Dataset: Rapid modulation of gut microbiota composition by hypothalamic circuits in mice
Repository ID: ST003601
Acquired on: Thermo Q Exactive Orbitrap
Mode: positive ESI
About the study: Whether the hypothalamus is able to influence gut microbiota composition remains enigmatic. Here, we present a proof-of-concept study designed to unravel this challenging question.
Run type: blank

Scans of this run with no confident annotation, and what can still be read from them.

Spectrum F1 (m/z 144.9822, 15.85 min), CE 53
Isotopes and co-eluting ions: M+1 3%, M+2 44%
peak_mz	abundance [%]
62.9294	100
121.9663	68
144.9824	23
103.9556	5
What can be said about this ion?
Reads as inorganic or metal-containing ion.

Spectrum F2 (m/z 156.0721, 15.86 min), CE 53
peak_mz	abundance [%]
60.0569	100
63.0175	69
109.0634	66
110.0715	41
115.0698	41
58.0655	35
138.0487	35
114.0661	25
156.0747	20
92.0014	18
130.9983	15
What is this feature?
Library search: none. No confident formula.

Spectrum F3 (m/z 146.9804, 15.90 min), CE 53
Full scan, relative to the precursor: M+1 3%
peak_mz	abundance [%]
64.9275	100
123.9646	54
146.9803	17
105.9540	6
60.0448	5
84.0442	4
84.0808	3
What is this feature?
Reads as inorganic or metal-containing ion.

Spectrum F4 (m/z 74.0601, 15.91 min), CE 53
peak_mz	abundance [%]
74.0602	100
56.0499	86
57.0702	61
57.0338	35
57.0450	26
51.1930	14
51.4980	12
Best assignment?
Ion C3H8NO+, likely [M+H]+ of C3H7NO; structure open. The spectrum may be mixed.
Chance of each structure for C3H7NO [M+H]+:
Aminoacetone, CC(=O)CN (23%)
Acetone oxime, CC(C)=NO (6%)
N-Methylacetamide, CNC(C)=O (3%)
3-Aminopropanal, NCCC=O (3%)
none of these (65%)

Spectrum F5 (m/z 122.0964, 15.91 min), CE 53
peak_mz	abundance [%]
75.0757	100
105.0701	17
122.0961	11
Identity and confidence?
Best ion formula, uncertain: C8H12N+. A better scan would help confirm this. Much of the strong signal is not assigned to this ion. The spectrum may be mixed.

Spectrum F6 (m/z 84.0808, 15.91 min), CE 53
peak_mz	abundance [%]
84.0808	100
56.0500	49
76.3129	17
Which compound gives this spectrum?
Composition C5H10N+; not identified further. A better scan would help confirm this. The spectrum may be mixed.
Chance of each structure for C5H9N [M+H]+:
Pentanenitrile, CCCCC#N (13%)
2-Methylbutyronitrile, CCC(C)C#N (5%)
1-methyl-1-azaspiro[2.2]pentane, CN1CC12CC2 (3%)
none of these (79%)

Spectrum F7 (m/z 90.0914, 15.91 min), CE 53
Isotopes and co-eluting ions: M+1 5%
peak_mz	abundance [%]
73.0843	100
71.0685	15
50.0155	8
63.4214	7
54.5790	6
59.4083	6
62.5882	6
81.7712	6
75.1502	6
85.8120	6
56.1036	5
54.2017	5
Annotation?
Composition C4H12NO+; not identified further. Much of the strong signal is not assigned to this ion.

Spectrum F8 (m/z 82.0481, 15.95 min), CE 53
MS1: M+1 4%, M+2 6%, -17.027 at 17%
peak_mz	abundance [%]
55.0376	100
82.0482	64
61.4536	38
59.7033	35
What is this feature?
Composition C4H5N2+; not identified further. What was isolated is the M+1 isotope of that ion.

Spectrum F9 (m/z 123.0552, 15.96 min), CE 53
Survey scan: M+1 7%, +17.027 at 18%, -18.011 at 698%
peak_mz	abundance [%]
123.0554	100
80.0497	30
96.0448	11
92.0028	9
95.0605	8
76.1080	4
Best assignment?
[M+H]+ of C6H6N2O, probably Nicotinamide, NC(=O)c1cccnc1. Likely class: Pyridines and derivatives.
Chance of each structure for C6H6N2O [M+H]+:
Nicotinamide, NC(=O)c1cccnc1 (88%)
Isonicotinamide, NC(=O)c1ccncc1 (4%)
none of these (8%)

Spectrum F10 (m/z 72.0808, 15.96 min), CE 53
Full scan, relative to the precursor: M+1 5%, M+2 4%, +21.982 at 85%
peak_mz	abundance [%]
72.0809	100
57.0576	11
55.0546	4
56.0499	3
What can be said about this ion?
Ion C4H10N+, likely [M+H]+ of C4H9N; structure open.
Chance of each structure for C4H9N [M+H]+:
Pyrrolidine, C1CCNC1 (9%)
butan-2-imine, CCC(C)=N (4%)
2,3-dimethylaziridine, CC1NC1C (4%)
N-methylprop-1-en-2-amine, C=C(C)NC (3%)
2,2-dimethylaziridine, CC1(C)CN1 (3%)
none of these (77%)

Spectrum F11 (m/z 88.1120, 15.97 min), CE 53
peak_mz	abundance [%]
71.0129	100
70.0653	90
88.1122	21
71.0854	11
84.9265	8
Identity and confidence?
Composition C5H14N+; not identified further. The spectrum may be mixed.

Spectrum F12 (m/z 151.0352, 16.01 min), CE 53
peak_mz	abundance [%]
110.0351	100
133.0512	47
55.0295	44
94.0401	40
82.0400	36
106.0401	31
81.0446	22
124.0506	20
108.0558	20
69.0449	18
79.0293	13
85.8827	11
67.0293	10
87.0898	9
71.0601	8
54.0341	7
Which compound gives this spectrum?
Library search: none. No confident formula. The spectrum may be mixed.

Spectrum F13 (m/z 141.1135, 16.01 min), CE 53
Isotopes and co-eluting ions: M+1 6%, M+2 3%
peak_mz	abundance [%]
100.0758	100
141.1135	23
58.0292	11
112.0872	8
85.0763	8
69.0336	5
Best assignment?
Composition C6H13N4+; not identified further.

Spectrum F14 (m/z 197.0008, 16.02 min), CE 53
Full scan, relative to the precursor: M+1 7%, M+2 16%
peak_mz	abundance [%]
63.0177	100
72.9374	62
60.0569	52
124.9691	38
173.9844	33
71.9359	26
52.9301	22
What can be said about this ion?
Reads as inorganic or metal-containing ion.

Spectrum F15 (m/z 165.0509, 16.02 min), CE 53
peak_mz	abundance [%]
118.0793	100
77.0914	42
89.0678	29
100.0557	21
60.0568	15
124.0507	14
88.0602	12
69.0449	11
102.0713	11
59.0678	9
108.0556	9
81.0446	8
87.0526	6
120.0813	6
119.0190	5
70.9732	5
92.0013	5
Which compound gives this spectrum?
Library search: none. No confident formula. The spectrum may be mixed.
